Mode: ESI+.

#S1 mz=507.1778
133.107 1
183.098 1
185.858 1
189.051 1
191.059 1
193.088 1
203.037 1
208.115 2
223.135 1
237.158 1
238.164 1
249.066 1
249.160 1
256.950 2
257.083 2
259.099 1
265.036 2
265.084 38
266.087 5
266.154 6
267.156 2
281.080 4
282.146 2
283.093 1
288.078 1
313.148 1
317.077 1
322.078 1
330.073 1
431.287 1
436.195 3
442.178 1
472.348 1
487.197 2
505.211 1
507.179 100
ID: Best ion formula, uncertain: C30H28NaO6+. Estimated probability 0.86. Elutes at 7.7 min.
Peak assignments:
- 257.083: C15H13O4+
- 265.084: C15H14NaO3+
- 507.179: precursor

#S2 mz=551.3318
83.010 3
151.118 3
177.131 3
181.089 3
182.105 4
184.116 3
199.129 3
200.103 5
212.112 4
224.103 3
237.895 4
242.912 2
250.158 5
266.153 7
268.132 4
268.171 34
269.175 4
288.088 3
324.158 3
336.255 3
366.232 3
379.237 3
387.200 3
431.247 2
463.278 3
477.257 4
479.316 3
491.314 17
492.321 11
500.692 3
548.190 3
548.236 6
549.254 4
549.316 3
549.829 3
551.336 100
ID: Ranked ion formulas (unconfirmed): C27H48N2NaO8+, score 0.08. Elutes at 7.6 min.

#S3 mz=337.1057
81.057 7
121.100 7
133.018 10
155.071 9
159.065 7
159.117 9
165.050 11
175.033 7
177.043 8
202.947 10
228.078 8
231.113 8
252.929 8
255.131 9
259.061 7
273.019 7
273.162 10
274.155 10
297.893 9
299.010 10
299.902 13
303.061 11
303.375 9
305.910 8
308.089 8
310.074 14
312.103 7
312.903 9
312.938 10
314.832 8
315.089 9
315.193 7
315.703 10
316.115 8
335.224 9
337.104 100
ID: Best ion formula, uncertain: C18H18NaO5+. Another ion of the same compound would help confirm this. Elutes at 7.6 min.

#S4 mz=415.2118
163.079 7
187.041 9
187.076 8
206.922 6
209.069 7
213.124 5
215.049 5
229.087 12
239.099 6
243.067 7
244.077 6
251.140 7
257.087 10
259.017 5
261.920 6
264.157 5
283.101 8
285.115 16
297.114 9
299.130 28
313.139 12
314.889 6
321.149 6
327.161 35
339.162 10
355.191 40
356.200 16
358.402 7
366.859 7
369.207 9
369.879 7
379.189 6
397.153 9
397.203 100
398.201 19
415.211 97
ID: Best ion formula, uncertain: C24H31O6+. Estimated probability 0.79. Elutes at 7.5 min.
Peak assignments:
- 187.076: C12H11O2+
- 229.087: C14H13O3+
- 243.067: C14H11O4+
- 285.115: C17H17O4+
- 297.114: C18H17O4+
- 299.130: C18H19O4+
- 321.149: C21H21O3+
- 327.161: C20H23O4+
- 355.191: C22H27O4+
- 356.200: C22H28O4+•
- 369.207: C23H29O4+
- 379.189: C24H27O4+
- 397.203: C24H29O5+
- 415.211: precursor

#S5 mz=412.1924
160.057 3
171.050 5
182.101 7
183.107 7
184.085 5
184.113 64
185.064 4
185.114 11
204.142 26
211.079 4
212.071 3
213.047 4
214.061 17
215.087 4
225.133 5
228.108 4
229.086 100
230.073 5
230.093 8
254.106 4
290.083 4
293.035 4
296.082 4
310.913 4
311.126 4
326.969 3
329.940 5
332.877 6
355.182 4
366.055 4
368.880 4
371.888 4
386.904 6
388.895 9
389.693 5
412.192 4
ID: Best ion formula, uncertain: C27H26NO3+. Estimated probability 0.54. Elutes at 7.5 min.
Ranked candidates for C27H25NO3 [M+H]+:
- Cc1oc2c3c(ccc2c(=O)c1C)OCC1C3Nc2cc3ccccc3cc2C1(C)C: 0.18
- not listed: 0.82
Peak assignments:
- 184.113: C13H14N+
- 229.086: C14H13O3+
- 412.192: precursor

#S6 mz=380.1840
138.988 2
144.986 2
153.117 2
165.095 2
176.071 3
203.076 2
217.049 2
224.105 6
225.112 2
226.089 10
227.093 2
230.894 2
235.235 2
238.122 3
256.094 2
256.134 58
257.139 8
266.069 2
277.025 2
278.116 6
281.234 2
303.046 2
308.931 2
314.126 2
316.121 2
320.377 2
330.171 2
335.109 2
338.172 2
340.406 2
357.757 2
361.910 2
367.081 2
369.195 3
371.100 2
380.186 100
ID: Ion C21H27NNaO4+, likely [M+Na]+ of C21H27NO4; structure open. Likely class: Quinolines and derivatives. Estimated probability 0.88. Elutes at 7.5 min.
Peak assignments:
- 176.071: C10H10NO2+
- 224.105: C13H15NNaO+
- 238.122: C14H17NNaO+
- 256.134: C16H18NO2+
- 278.116: C16H17NNaO2+
- 380.186: precursor

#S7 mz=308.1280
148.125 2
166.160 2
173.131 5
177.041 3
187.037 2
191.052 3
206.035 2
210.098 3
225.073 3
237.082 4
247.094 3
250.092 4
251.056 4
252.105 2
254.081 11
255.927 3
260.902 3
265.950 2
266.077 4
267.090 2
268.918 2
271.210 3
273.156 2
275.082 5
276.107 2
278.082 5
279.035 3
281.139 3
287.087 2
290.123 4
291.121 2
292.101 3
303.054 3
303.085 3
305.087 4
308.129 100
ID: Best ion formula, uncertain: C19H18NO3+. This scan alone may not settle the call. Elutes at 7.6 min.

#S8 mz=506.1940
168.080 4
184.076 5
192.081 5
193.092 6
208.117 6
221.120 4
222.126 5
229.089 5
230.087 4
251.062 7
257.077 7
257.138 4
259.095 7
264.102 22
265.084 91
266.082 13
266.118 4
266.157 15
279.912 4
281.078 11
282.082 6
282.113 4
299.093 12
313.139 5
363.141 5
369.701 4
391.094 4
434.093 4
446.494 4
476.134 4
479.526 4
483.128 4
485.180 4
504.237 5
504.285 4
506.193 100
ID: Best ion formula, uncertain: C30H29NNaO5+. Another ion of the same compound would help confirm this. Estimated probability 0.61. Elutes at 7.7 min.
Peak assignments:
- 184.076: C12H10NO+
- 192.081: C14H10N+
- 222.126: C14H17NNa+
- 259.095: C13H16NaO4+
- 265.084: C15H14NaO3+
- 266.082: C16H12NO3+
- 266.118: C17H16NO2+
- 281.078: C15H14NaO4+
- 282.113: C17H16NO3+
- 299.093: C17H15O5+
- 363.141: C26H19O2+
- 391.094: C24H16NaO4+
- 506.193: precursor

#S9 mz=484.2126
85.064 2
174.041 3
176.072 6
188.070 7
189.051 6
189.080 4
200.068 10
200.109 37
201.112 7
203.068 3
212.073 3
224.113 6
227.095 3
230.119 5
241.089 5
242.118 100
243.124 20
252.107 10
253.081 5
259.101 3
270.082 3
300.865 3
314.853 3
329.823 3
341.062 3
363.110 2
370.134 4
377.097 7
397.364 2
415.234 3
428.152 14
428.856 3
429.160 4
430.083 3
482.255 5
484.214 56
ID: Best ion formula, uncertain: C30H30NO5+. Estimated probability 0.84. Elutes at 7.7 min.
Peak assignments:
- 176.072: C10H10NO2+
- 200.068: C9H12O5+•
- 230.119: C14H16NO2+
- 242.118: C15H16NO2+
- 428.152: C26H22NO5+
- 484.214: precursor

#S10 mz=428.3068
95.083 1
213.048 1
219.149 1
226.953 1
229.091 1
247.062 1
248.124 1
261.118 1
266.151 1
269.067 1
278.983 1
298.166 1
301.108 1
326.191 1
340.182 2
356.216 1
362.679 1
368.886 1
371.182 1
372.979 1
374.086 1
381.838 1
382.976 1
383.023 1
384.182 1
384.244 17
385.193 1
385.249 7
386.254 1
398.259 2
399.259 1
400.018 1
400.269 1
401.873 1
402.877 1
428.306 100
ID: Best ion formula, uncertain: C29H38N3+. Estimated probability 0.56. Elutes at 7.7 min.
Peak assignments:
- 326.191: C24H24N+
- 384.244: C26H30N3+
- 398.259: C27H32N3+
- 428.306: precursor

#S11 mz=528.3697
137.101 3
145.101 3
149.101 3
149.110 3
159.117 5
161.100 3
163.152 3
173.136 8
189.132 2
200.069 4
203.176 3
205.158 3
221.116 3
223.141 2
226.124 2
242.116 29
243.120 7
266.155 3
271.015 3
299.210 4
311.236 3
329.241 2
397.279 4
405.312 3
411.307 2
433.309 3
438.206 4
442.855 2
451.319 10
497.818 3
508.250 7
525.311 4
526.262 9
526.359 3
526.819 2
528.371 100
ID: Best ion formula, uncertain: C32H50NO5+. Elutes at 7.6 min.

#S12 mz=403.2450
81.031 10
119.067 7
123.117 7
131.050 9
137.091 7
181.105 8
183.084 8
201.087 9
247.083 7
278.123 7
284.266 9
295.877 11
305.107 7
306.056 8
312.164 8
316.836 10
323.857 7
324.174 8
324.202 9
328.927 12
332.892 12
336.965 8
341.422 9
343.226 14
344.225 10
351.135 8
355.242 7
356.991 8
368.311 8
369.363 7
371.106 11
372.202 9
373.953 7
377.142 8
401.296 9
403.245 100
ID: Best ion formula, uncertain: C22H36NaO5+. This scan alone may not settle the call. Elutes at 7.6 min.

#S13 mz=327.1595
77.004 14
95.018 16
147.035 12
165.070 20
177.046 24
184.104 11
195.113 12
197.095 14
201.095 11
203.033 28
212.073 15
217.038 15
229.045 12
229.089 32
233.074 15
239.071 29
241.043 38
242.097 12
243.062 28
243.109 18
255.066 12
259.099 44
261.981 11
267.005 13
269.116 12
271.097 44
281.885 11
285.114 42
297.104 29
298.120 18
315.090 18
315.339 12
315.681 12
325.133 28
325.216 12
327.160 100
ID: Ion C20H23O4+, likely [M+H]+ of C20H22O4; structure open. Some main peaks are unassigned, so the spectrum may be mixed. Elutes at 7.6 min.

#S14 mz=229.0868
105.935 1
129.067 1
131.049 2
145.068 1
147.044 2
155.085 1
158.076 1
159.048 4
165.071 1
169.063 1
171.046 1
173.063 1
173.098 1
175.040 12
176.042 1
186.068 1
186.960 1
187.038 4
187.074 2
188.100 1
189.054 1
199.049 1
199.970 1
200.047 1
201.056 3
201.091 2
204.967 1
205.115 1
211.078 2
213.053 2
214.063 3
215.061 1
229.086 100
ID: Ion C14H13O3+, likely [M+H]+ of C14H12O3; structure open. Likely class: Coumarins and derivatives. This scan alone may not settle the call. Estimated probability 0.80. Elutes at 7.6 min.
Ranked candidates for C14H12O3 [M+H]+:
- Seselin, CC1(C)C=Cc2c(ccc3ccc(=O)oc23)O1: 0.08
- angenomalin, C=C(C)C1Cc2c(ccc3ccc(=O)oc23)O1: 0.07
- not listed: 0.85
Peak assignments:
- 131.049: C9H7O+
- 147.044: C9H7O2+
- 165.071: C13H9+
- 175.040: C10H7O3+
- 201.091: C13H13O2+
- 214.063: C13H10O3+•
- 229.086: precursor

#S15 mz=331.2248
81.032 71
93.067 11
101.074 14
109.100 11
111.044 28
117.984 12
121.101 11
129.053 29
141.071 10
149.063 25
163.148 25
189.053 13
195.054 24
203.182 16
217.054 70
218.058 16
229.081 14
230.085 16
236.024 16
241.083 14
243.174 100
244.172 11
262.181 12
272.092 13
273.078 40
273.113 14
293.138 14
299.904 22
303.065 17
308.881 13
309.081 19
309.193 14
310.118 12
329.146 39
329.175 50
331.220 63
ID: Low-mass fragments fit 121.101 C9H13+. Elutes at 7.5 min.

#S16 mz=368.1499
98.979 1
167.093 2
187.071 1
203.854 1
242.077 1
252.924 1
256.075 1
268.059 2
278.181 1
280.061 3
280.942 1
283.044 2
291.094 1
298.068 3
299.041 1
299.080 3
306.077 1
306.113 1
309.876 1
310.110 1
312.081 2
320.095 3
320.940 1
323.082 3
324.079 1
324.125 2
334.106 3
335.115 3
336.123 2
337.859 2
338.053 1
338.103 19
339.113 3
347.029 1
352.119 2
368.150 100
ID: Ion C21H22NO5+, likely [M+H]+ of C21H21NO5; structure open. Estimated probability 0.80. Elutes at 7.7 min.
Peak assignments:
- 256.075: C18H10NO+
- 280.061: C16H10NO4+
- 299.080: C16H13NO5+•
- 306.077: C18H12NO4+
- 306.113: C19H16NO3+
- 320.095: C19H14NO4+
- 324.125: C19H18NO4+
- 335.115: C20H17NO4+•
- 336.123: C20H18NO4+
- 338.103: C19H16NO5+
- 339.113: C19H17NO5+•
- 352.119: C20H18NO5+
- 368.150: precursor

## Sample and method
Species: Citrus sinensis
MS platform: maXis 4G
Preparation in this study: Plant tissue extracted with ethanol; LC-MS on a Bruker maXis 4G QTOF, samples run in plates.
Hlb disease rating: 1
Material: Roots
Genotype: rootstock: Swingle
Strain: Hamlin
Dataset: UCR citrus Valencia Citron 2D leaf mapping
